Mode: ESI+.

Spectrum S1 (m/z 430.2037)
105.0327 16 C7H5O+
113.0592 6 C6H9O2+
133.0997 9 C10H13+
149.0589 100 C9H9O2+
150.0616 8
175.1102 18 C12H15O+
193.0838 6 C11H13O3+
193.1227 5 C12H17O2+
227.1262 5 C12H19O4+
235.1321 40 C14H19O3+
Annotation: Ion C20H32NO9+, likely [M+NH4]+ of C20H28O9; structure open. This scan alone may not settle the call. Elutes at 287 s.

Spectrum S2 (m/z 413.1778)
95.0492 7 C6H7O+
105.0330 16 C7H5O+
113.0585 9 C6H9O2+
115.0381 5 C5H7O3+
125.0961 11 C8H13O+
135.0793 6 C9H11O+
149.0590 100 C9H9O2+
150.0614 11
175.1111 9 C12H15O+
235.1321 11 C14H19O3+
Annotation: Ion formula probably C20H29O9+. Elutes at 287 s.
Candidates for C20H28O9 [M+H]+, with the chance of each: O=C(O)CCCC(=O)OCCOCCOCCOCCOC(=O)c1ccccc1 (in silico) 0.12; none of these 0.88

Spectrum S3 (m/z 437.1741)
125.0940 33
227.1277 25 C12H19O4+
228.1300 29
235.1306 42
245.1378 29
246.1398 28
377.1530 26 C18H26NaO7+ (C2H4O2 lost)
435.1592 100
435.2332 27
435.2675 34
Annotation: Ion formula probably C20H30NaO9+. This scan alone may not settle the call. Elutes at 289 s.

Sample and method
Organism: Homo sapiens
Mass spectrometer: maXis
Preparation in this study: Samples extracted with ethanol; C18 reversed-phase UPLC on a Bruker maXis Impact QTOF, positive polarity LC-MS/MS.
Clinical group: healthy late preterm infant
Material: oral cavity swab
Method: C18 RP-UPLC maXis Impact positive mode
